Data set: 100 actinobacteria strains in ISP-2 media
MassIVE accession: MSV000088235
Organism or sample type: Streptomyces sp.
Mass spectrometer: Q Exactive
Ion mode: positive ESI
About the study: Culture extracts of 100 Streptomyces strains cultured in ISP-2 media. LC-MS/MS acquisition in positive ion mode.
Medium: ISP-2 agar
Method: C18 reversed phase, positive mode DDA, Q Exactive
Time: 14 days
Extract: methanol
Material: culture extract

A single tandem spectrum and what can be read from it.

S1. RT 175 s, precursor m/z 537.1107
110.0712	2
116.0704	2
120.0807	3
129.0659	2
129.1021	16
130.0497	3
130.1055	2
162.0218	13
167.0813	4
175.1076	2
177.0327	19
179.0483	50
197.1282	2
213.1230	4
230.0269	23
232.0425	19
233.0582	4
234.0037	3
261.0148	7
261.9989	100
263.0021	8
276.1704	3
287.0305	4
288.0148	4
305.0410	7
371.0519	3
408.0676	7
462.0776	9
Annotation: Tentative formulas, best first: C21H21N4O13+, score 0.14.
